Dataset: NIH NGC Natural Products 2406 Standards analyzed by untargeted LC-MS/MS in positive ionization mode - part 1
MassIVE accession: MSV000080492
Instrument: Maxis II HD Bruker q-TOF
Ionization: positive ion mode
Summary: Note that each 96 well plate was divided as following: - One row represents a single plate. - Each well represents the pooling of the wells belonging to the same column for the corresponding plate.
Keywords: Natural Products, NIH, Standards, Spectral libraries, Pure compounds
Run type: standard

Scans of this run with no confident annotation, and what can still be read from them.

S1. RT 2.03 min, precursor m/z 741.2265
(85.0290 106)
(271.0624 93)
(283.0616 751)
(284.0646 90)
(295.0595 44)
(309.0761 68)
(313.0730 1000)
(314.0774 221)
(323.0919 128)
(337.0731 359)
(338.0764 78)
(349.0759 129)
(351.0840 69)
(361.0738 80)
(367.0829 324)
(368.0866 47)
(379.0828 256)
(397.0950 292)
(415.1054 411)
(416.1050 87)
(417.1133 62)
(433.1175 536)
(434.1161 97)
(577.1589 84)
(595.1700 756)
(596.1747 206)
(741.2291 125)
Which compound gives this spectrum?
Tentatively 7-O-[alpha-rhamnosyl-(1->2)-glucosyl]isovitexin, CC1OC(OC2C(Oc3cc4oc(-c5ccc(O)cc5)cc(=O)c4c(O)c3C3OC(CO)C(O)C(O)C3O)OC(CO)C(O)C2O)C(O)C(O)C1O or a related isomer (C33H40O19, [M+H]+). Class: Flavonoids.
Fragment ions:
- m/z 741.2291 C33H41O19+ precursor
- m/z 595.1700 C27H31O15+
- m/z 417.1133 C21H21O9+
- m/z 349.0759 C13H17O11+
- m/z 323.0919 C19H15O5+
- m/z 309.0761 C18H13O5+
- m/z 295.0595 C17H11O5+
- m/z 283.0616 C16H11O5+
- m/z 271.0624 C15H11O5+
- m/z 85.0290 C4H5O2+
Candidates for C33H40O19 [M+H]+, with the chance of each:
- 7-O-[alpha-rhamnosyl-(1->2)-glucosyl]isovitexin, CC1OC(OC2C(Oc3cc4oc(-c5ccc(O)cc5)cc(=O)c4c(O)c3C3OC(CO)C(O)C(O)C3O)OC(CO)C(O)C2O)C(O)C(O)C1O: 0.20
- CC1OC(OCC2OC(Oc3cc4oc(-c5ccc(O)cc5)cc(=O)c4c(O)c3C3OC(CO)C(O)C(O)C3O)C(O)C(O)C2O)C(O)C(O)C1O: 0.04
- something else: 0.76

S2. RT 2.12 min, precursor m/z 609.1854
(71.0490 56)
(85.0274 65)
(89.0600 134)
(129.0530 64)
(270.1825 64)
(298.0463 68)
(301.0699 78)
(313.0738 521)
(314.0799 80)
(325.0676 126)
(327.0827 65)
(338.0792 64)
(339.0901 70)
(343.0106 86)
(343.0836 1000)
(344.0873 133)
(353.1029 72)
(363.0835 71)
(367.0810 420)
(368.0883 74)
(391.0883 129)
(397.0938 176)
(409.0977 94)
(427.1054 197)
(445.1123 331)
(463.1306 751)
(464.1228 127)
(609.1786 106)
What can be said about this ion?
Tentatively Diosmetin 8-C-(2''-rhamnosylglucoside), COc1ccc(-c2cc(=O)c3c(O)cc(O)c(C4OC(CO)C(O)C(O)C4OC4OC(C)C(O)C(O)C4O)c3o2)cc1O or a related isomer (C28H32O15, [M+H]+). Class: Flavonoids.
Fragment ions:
- m/z 609.1786 C28H33O15+ precursor
- m/z 445.1123 C22H21O10+
- m/z 409.0977 C15H21O13+
- m/z 391.0883 C15H19O12+
- m/z 367.0810 C20H15O7+
- m/z 353.1029 C20H17O6+
- m/z 301.0699 C16H13O6+
- m/z 129.0530 C6H9O3+
- m/z 89.0600 C4H9O2+
- m/z 85.0274 C4H5O2+
- m/z 71.0490 C4H7O+

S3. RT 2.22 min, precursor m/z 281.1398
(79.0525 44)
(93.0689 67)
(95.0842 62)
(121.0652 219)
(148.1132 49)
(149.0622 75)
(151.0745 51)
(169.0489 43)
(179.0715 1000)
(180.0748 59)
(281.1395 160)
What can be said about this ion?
Ion formula probably C15H21O5+.
Fragment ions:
- m/z 281.1395 C15H21O5+ precursor
- m/z 179.0715 C10H11O3+
- m/z 169.0489 C8H9O4+
- m/z 151.0745 C9H11O2+
- m/z 121.0652 C8H9O+
- m/z 95.0842 C7H11+
- m/z 93.0689 C7H9+
- m/z 79.0525 C6H7+

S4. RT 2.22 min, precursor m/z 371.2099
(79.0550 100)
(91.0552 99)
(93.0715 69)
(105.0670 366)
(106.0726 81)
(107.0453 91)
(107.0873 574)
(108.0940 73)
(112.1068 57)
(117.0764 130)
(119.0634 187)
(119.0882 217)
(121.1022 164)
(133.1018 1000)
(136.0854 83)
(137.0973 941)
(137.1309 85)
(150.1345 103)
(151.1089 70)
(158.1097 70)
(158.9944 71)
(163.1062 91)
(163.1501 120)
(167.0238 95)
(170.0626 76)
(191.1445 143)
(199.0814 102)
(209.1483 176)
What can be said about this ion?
Ion formula probably C19H31O7+.
Fragment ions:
- m/z 199.0814 C6H15O7+
- m/z 191.1445 C13H19O+
- m/z 163.1501 C12H19+
- m/z 137.1309 C10H17+
- m/z 137.0973 C9H13O+
- m/z 133.1018 C10H13+
- m/z 121.1022 C9H13+
- m/z 107.0873 C8H11+
- m/z 93.0715 C7H9+
- m/z 91.0552 C7H7+
- m/z 79.0550 C6H7+

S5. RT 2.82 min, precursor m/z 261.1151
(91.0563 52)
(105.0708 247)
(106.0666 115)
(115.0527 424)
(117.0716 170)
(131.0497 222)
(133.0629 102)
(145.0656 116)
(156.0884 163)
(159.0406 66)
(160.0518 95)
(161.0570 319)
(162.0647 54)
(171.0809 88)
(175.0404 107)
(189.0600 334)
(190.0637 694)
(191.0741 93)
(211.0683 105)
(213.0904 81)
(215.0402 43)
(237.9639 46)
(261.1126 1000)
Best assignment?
Ion formula probably C15H17O4+.
Fragment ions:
- m/z 261.1126 C15H17O4+ precursor
- m/z 213.0904 C14H13O2+
- m/z 175.0404 C10H7O3+
- m/z 171.0809 C12H11O+
- m/z 145.0656 C10H9O+
- m/z 133.0629 C9H9O+
- m/z 131.0497 C9H7O+
- m/z 117.0716 C9H9+
- m/z 115.0527 C9H7+
- m/z 105.0708 C8H9+

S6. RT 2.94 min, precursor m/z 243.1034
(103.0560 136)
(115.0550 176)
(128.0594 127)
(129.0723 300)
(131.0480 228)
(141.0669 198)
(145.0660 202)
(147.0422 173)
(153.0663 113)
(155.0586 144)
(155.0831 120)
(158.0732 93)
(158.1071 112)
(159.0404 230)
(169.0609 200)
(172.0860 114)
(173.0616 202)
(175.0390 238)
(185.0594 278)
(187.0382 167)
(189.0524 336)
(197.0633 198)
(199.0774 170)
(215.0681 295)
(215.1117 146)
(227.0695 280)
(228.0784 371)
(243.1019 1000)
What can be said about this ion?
Ion formula probably C15H15O3+.

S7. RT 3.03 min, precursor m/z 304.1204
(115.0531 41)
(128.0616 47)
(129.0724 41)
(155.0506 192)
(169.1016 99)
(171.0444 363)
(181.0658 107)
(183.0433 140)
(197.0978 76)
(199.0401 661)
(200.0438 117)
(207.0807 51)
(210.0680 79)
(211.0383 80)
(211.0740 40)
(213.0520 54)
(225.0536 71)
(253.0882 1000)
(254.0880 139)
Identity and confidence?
Ion formula probably C16H18NO5+.
Fragment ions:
- m/z 225.0536 C14H9O3+
- m/z 211.0740 C14H11O2+
- m/z 211.0383 C13H7O3+
- m/z 207.0807 C15H11O+
- m/z 199.0401 C12H7O3+
- m/z 197.0978 C14H13O+
- m/z 183.0433 C12H7O2+
- m/z 181.0658 C13H9O+
- m/z 171.0444 C11H7O2+
- m/z 169.1016 C13H13+
- m/z 155.0506 C11H7O+
- m/z 115.0531 C9H7+

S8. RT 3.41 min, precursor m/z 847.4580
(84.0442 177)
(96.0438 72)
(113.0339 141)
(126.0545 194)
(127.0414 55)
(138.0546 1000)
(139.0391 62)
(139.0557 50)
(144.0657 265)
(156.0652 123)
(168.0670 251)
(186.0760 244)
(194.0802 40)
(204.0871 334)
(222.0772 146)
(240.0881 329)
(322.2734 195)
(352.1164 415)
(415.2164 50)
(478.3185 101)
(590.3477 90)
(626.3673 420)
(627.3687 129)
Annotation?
Ion formula probably C39H67N4O16+.
Fragment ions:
- m/z 478.3185 C27H44NO6+
- m/z 240.0881 C11H14NO5+
- m/z 222.0772 C11H12NO4+
- m/z 204.0871 C8H14NO5+
- m/z 194.0802 C10H12NO3+
- m/z 186.0760 C8H12NO4+
- m/z 168.0670 C8H10NO3+
- m/z 156.0652 C7H10NO3+
- m/z 144.0657 C6H10NO3+
- m/z 139.0391 C7H7O3+
- m/z 138.0546 C7H8NO2+
- m/z 126.0545 C6H8NO2+
- m/z 113.0339 C4H5N2O2+
- m/z 96.0438 C5H6NO+
- m/z 84.0442 C4H6NO+

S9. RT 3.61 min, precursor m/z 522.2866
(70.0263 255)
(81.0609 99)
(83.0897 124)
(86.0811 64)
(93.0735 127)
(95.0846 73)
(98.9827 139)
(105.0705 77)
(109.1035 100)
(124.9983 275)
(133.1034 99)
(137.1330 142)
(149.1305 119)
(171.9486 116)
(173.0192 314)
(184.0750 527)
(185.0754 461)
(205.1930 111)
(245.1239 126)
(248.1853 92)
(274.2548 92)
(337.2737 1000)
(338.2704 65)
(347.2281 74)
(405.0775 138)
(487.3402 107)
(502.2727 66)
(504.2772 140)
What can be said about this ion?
A weak lead: LPS 18:2, C24H44NO9P, [M+H]+.
Fragment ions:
- m/z 504.2772 C24H43NO8P+
- m/z 338.2704 C20H36NO3+
- m/z 337.2737 C21H37O3+
- m/z 274.2548 C19H32N+
- m/z 248.1853 C12H26NO4+
- m/z 205.1930 C15H25+
- m/z 173.0192 C3H10O6P+
- m/z 137.1330 C10H17+
- m/z 124.9983 C2H6O4P+
- m/z 105.0705 C8H9+
- m/z 98.9827 H4O4P+
- m/z 95.0846 C7H11+

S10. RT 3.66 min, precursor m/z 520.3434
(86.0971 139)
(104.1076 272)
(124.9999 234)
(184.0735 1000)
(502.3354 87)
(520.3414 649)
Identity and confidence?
Ion C26H51NO7P+, likely [M+H]+ of C26H50NO7P; structure open. Class: Glycerophospholipids.
Fragment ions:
- m/z 520.3414 C26H51NO7P+ precursor
- m/z 184.0735 C5H15NO4P+
- m/z 124.9999 C2H6O4P+
- m/z 104.1076 C5H14NO+
- m/z 86.0971 C5H12N+

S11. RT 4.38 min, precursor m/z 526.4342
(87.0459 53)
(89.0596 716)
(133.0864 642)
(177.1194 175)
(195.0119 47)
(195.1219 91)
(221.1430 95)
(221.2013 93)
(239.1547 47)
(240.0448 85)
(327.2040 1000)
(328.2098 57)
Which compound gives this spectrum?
Ion C27H60NO8+, likely [M+NH4]+ of C27H56O8; structure open. A better scan would help confirm this.
Fragment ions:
- m/z 327.2040 C14H31O8+
- m/z 195.1219 C8H19O5+
- m/z 87.0459 C4H7O2+
Candidates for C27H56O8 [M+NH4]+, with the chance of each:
- CCCCCCCCCCCCCOCCOCCOCCOCCOCCOCCOCCO: 0.06
- CCCCCCCCCCCC(C)OCCOCCOCCOCCOCCOCCOCCO (in silico): 0.04
- something else: 0.90

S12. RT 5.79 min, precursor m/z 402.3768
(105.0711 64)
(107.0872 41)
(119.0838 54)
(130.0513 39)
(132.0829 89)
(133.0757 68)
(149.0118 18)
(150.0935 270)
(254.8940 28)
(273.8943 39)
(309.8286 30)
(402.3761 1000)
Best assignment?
Ion formula probably C27H48NO+. A better scan would help confirm this.

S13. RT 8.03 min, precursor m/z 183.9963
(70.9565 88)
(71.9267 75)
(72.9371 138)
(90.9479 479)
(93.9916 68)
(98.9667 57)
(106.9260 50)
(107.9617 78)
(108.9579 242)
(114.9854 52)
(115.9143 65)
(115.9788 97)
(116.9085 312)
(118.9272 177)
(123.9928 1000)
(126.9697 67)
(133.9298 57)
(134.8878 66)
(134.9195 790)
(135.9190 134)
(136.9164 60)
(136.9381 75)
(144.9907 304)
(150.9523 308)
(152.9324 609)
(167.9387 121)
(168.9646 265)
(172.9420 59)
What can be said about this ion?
Reads as inorganic or metal-containing ion.
